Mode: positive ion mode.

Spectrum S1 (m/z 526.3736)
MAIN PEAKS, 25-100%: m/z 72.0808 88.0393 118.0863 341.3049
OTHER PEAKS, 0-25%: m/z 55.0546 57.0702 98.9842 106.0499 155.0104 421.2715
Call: Ranked ion formulas (unconfirmed): C29H52NO7+ 0.72. Under C29H52NO7+: main product ions: 341.3049 C21H41O3+, 118.0863 C5H12NO2+, 106.0499 C3H8NO3+, 88.0393 C3H6NO2+, 72.0808 C4H10N+, 57.0702 C4H9+, 55.0546 C4H7+. Observed at 2.7 min.

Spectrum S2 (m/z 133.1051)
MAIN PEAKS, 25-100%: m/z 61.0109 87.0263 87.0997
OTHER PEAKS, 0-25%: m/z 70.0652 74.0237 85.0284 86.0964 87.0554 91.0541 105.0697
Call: Losses from the precursor: CH2O2 to 87.0997. Observed at 2.9 min.

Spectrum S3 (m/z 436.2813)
MAIN PEAKS, 25-100%: m/z 57.0701 [C4H9+] 82.0652 [C5H8N+] 95.0857 [C7H11+] 98.9844 [H4O4P+] 155.0105 [C3H8O5P+] 264.2688 [C18H34N+] 282.2792 [C18H36NO+] 393.2390 [C19H38O6P+ (C2H5N lost)] 418.2693 436.2830 [C21H43NO6P+ precursor]
Call: Ion formula probably C21H43NO6P+. Observed at 2.9 min.

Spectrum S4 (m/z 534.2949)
MAIN PEAKS, 25-100%: m/z 86.0964 [C5H12N+] 104.1070 [C5H14NO+] 184.0734
OTHER PEAKS, 0-25%: m/z 60.0810 [C3H10N+] 71.0730 124.9999 126.0220 463.2704 475.2223 [C21H41KO7P+ (C3H9N lost)] 534.2953 [C24H50KNO7P+ precursor]
Call: A weak lead: LPC 16:0, C24H50NO7P, [M+K]+. Observed at 3.0 min.

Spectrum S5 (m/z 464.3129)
MAIN PEAKS, 25-100%: m/z 67.0543 [C5H7+] 81.0699 [C6H9+] 93.0698 [C7H9+] 95.0855 [C7H11+] 107.0855 [C8H11+] 126.0219 292.2997 [C20H38N+] 310.3102 [C20H40NO+] 446.3026 [C23H45NO5P+ (H2O lost)] 464.3138 [C23H47NO6P+ precursor]
Call: A weak lead: LPE O-18:2, C23H46NO6P, [M+H]+. Observed at 3.2 min.

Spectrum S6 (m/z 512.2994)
MAIN PEAKS, 25-100%: m/z 57.0702 [C4H9+] 86.0964 [C5H12N+] 88.0393 [C3H6NO2+] 98.9842 [H4O4P+] 104.1070 [C5H14NO+] 106.0499 [C3H8NO3+] 155.0103 [C3H8O5P+] 184.0734 [C5H15NO4P+] 327.2893 [C20H39O3+]
OTHER PEAKS, 0-25%: m/z 105.1103
Call: A weak lead: LPS 17:0, C23H46NO9P, [M+H]+. Observed at 3.2 min.

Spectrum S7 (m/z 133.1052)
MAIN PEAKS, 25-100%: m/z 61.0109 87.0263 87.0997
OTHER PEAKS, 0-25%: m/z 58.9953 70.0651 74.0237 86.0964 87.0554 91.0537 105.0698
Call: Ion formula C6H14NO2+; adduct and structure open. What was isolated is the M+1 isotope of that ion. Observed at 3.3 min.

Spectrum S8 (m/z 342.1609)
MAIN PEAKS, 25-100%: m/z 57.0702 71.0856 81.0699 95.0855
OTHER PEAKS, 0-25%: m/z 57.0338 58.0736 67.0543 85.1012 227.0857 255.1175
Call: Ranked ion formulas (unconfirmed): C19H21FN3O2+ 0.09. Fragments with one fitting formula: 95.0855 C7H11+, 85.1012 C6H13+, 81.0699 C6H9+, 71.0856 C5H11+, 67.0543 C5H7+, 57.0702 C4H9+, 57.0338 C3H5O+. Observed at 3.3 min.

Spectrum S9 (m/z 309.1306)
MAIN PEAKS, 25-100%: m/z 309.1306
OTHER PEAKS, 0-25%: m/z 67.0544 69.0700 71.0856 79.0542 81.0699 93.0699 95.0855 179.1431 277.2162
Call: Fragments with one fitting formula: 95.0855 C7H11+, 93.0699 C7H9+, 81.0699 C6H9+, 79.0542 C6H7+, 71.0856 C5H11+, 69.0700 C5H9+, 67.0544 C5H7+. Observed at 3.3 min.

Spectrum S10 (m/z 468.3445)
MAIN PEAKS, 25-100%: m/z 57.0702 [C4H9+] 62.0603 [C2H8NO+] 71.0856 [C5H11+] 75.0441 [C3H7O2+] 98.9841 [H4O4P+] 112.9998 [CH6O4P+] 155.0102 [C3H8O5P+] 314.2771 425.3018 [C21H46O6P+ (C2H5N lost)]
OTHER PEAKS, 0-25%: m/z 85.1011 [C6H13+]
Call: A weak lead: LPE O-18:0, C23H50NO6P, [M+H]+. Observed at 3.6 min.

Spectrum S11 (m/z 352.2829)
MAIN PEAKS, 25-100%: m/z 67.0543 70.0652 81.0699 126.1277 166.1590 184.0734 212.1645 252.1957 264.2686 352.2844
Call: Fragments with one fitting formula: 166.1590 C11H20N+, 126.1277 C8H16N+, 81.0699 C6H9+, 70.0652 C4H8N+, 67.0543 C5H7+. Observed at 3.6 min.

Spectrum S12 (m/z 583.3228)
MAIN PEAKS, 25-100%: m/z 57.0702 [C4H9+] 98.9842 [H4O4P+] 155.0103 [C3H8O5P+] 341.3048 [C21H41O3+]
OTHER PEAKS, 0-25%: m/z 57.0338 [C3H5O+] 67.0543 [C5H7+] 71.0856 [C5H11+] 81.0334 [C5H5O+] 81.0698 [C6H9+] 95.0855 [C7H11+]
Call: Likely the lipid LPI 18:0 (C27H53O12P, [M+H-H2O]+). Observed at 3.6 min.

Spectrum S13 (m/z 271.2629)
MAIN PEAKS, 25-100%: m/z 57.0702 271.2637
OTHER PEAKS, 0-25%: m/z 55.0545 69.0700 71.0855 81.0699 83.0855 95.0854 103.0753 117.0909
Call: Fragments with one fitting formula: 117.0909 C6H13O2+, 103.0753 C5H11O2+, 83.0855 C6H11+, 71.0855 C5H11+, 69.0700 C5H9+, 57.0702 C4H9+, 55.0545 C4H7+. Observed at 3.6 min.

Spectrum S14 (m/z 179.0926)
MAIN PEAKS, 25-100%: m/z 95.0603 [C5H7N2+ (C3H4N2O lost)] 137.0822 [C6H9N4+ (C2H2O lost)] 179.0929 [C8H11N4O+ precursor]
OTHER PEAKS, 0-25%: m/z 68.0496 [C4H6N+] 76.0216 97.0760 [C5H9N2+ (C3H2N2O lost)] 110.0712 [C5H8N3+ (C3H3NO lost)] 136.0868 [C7H10N3+ (HNCO lost)] 138.1026 162.1026
Call: Likely formula C8H10N4O ([M+H]+, ion C8H11N4O+). Observed at 3.7 min.

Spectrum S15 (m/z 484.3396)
MAIN PEAKS, 25-100%: m/z 57.0702 [C4H9+] 98.9842 [H4O4P+] 112.9998 [CH6O4P+] 155.0103 [C3H8O5P+] 183.0418 [C5H12O5P+] 313.2737 [C19H37O3+]
OTHER PEAKS, 0-25%: m/z 71.0856 [C5H11+] 95.0855 [C7H11+] 127.0155 [C2H8O4P+] 421.2711 [C21H42O6P+ (C2H9NO lost)]
Call: Ion formula probably C23H51NO7P+. This ion alone may not settle the call. Observed at 4.0 min.

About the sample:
Species: Mus musculus
Acquired on: Q Exactive
Run details: distance from anus: 35 cm; health: Chagas disease; setting: jejunum; time: 12 days post infection; treatment: Trypanosoma cruzi infection; material: small intestine tissue; method: C8 reverse phase, positive mode, Q Exactive ddMS2
Project: Mice GIMap Small-Intestine Positive
